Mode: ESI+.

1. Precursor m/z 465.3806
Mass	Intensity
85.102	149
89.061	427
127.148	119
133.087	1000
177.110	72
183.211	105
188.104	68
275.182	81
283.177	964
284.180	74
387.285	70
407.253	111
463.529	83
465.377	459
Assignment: Ion C25H53O7+, likely [M+H]+ of C25H52O7; structure open. A better scan would help confirm this. Eluted at 6.6 min.
Assigned peaks: 465.377 C25H53O7+ (precursor); 183.211 C13H27+; 127.148 C9H19+; 85.102 C6H13+
Candidates for C25H52O7 [M+H]+, with the chance of each: CCCCCCCCCCCCCOCCOCCOCCOCCOCCOCCO: 0.22; CC(C)CCCCCCCCCCOCCOCCOCCOCCOCCOCCO: 0.04; not listed: 0.74

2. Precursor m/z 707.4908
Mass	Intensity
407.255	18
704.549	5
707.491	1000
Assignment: Tentative composition C35H72NaO12+. This ion alone may not settle the call. Eluted at 6.6 min.

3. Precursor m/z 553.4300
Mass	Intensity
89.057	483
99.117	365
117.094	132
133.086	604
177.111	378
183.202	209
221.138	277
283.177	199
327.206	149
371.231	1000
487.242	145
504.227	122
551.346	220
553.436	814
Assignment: Small ions: 99.117 C7H15+. No formula scored well. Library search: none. Eluted at 6.6 min.

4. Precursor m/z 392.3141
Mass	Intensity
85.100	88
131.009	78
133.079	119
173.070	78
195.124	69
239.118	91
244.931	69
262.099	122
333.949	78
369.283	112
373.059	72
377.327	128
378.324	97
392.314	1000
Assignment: Tentative composition C24H42NO3+. A better scan would help confirm this. Eluted at 6.6 min.

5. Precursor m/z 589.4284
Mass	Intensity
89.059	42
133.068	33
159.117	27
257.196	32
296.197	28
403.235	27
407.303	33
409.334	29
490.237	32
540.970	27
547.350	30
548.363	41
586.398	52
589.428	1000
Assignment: Tentative composition C30H62NaO9+. A better scan would help confirm this. Eluted at 6.6 min.

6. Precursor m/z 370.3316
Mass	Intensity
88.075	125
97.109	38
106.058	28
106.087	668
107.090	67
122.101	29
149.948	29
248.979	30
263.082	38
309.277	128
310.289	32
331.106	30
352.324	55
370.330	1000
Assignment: The ion is C22H44NO3+. A better scan would help confirm this. Eluted at 6.7 min.
Assigned peaks: 370.330 C22H44NO3+ (precursor); 309.277 C20H37O2+ loss of C2H7NO; 106.087 C4H12NO2+; 88.075 C4H10NO+

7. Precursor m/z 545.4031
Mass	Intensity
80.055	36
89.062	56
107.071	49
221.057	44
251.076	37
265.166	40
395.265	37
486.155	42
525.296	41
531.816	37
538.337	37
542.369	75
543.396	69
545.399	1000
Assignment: Tentative composition C28H58NaO8+. A better scan would help confirm this. Eluted at 6.7 min.

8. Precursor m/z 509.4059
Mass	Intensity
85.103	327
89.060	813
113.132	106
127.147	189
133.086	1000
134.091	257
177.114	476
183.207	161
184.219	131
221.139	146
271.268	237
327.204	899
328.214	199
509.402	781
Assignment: Tentative composition C27H57O8+. A better scan would help confirm this. Eluted at 6.7 min.

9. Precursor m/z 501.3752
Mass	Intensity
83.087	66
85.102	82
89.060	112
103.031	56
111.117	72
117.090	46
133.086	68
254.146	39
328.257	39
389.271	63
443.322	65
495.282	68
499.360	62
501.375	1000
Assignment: Tentative composition C26H54NaO7+. A better scan would help confirm this. Eluted at 6.7 min.

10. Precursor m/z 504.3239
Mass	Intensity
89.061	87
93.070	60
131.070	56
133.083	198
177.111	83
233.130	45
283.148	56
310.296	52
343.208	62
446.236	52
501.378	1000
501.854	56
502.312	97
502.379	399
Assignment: Small ions: 131.070 C6H11O3+, 93.070 C7H9+. No formula scored well. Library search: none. Eluted at 6.7 min.

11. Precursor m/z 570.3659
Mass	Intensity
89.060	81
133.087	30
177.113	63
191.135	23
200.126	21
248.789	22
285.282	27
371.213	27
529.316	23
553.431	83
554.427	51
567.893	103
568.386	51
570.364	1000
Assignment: Small ions: 89.060 C4H9O2+. Possible markers: 89.060 (polyethylene glycol unit). No formula scored well. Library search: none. Eluted at 6.7 min.

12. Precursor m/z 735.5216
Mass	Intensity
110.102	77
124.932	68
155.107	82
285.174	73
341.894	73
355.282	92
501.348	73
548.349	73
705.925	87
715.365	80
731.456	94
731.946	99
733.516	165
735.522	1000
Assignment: Tentative composition C37H76NaO12+. This ion alone may not settle the call. Eluted at 6.7 min.

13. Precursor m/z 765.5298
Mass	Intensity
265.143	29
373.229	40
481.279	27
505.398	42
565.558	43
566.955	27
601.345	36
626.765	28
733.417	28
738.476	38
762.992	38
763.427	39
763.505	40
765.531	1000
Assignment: Tentative composition C38H78NaO13+. This ion alone may not settle the call. Eluted at 6.8 min.

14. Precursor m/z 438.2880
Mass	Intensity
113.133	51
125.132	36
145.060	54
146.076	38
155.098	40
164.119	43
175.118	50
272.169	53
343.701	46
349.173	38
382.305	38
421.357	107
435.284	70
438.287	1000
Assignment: Small ions: 145.060 C5H9N2O3+, 125.132 C9H17+, 113.133 C8H17+. No formula scored well. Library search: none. Eluted at 6.8 min.

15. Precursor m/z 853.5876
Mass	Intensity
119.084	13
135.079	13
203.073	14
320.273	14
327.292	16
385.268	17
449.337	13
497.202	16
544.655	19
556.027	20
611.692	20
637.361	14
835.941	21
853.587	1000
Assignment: Tentative composition C42H86NaO15+. This ion alone may not settle the call. Eluted at 6.8 min.

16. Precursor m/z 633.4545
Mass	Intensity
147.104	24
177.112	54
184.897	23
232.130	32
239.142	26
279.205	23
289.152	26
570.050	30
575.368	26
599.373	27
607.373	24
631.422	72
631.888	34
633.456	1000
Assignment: Tentative composition C32H66NaO10+. This ion alone may not settle the call. Eluted at 6.9 min.

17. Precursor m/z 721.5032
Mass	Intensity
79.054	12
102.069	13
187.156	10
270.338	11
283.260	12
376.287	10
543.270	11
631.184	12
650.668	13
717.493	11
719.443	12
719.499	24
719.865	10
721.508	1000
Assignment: Tentative composition C36H74NaO12+. This ion alone may not settle the call. Eluted at 6.9 min.

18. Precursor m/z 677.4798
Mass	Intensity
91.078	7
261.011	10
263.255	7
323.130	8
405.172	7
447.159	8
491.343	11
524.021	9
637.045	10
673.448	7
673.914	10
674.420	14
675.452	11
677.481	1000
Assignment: The ion is C34H70NaO11+. This ion alone may not settle the call. Eluted at 6.9 min.

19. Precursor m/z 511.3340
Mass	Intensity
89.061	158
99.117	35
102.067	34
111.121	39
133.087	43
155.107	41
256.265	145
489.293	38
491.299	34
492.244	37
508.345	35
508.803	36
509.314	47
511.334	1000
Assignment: Small ions: 155.107 C9H15O2+, 99.117 C7H15+. No formula scored well. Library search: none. Eluted at 6.9 min.

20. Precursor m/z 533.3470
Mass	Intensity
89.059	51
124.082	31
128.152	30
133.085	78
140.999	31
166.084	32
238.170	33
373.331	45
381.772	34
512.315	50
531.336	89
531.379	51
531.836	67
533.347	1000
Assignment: Small ions: 89.059 C4H9O2+. Possible markers: 89.059 (polyethylene glycol unit). No formula scored well. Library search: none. Eluted at 7.0 min.

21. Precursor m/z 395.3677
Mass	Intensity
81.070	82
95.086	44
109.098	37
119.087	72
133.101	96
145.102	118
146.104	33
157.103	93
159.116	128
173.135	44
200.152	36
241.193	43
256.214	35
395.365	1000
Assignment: The ion is C29H47+. Eluted at 7.0 min.

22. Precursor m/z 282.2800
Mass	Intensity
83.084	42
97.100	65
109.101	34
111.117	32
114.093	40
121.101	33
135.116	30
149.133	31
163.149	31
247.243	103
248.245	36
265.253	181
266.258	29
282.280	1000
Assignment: Probably FA 18:1 amide, C18H35NO, as [M+H]+. Eluted at 7.1 min.
Assigned peaks: 282.280 C18H36NO+ (precursor); 265.253 C18H33O+ loss of NH3; 247.243 C18H31+ loss of H2O + NH3; 149.133 C11H17+; 135.116 C10H15+; 121.101 C9H13+; 111.117 C8H15+; 109.101 C8H13+; 97.100 C7H13+

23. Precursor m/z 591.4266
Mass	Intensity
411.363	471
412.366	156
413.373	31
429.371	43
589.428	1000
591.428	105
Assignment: Ion C35H59O7+, likely [M+H]+ of C35H58O7; structure open. Some main peaks are unassigned, so the spectrum may be mixed. Eluted at 7.1 min.

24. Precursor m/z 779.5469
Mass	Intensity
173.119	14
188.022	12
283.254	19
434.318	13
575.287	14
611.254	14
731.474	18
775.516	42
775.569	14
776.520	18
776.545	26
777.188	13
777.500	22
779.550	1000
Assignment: Tentative composition C39H80NaO13+. This ion alone may not settle the call. Eluted at 7.1 min.

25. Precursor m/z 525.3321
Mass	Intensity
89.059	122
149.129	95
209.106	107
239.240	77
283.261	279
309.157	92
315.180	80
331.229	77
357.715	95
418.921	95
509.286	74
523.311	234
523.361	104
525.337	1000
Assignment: Small ions: 89.059 C4H9O2+. Possible markers: 89.059 (polyethylene glycol unit). No formula scored well. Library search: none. Eluted at 7.2 min.

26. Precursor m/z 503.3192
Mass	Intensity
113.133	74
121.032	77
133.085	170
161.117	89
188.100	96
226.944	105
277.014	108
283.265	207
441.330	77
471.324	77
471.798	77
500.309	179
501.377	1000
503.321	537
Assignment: Small ions: 161.117 C8H17O3+, 113.133 C8H17+. No formula scored well. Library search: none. Eluted at 7.2 min.

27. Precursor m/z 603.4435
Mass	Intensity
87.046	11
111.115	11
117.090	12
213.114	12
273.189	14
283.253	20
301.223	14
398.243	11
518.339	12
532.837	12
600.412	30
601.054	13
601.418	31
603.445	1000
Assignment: Tentative composition C31H64NaO9+. This ion alone may not settle the call. Eluted at 7.2 min.

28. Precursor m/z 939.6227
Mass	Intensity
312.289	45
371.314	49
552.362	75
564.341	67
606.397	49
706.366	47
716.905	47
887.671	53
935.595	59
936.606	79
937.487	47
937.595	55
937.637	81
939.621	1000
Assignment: Tentative composition C46H92NaO17+. A better scan would help confirm this. Eluted at 7.2 min.

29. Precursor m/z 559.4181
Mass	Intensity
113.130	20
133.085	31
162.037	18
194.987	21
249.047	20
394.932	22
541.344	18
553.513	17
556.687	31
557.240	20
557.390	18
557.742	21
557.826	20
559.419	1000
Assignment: Tentative composition C29H60NaO8+. A better scan would help confirm this. Eluted at 7.2 min.
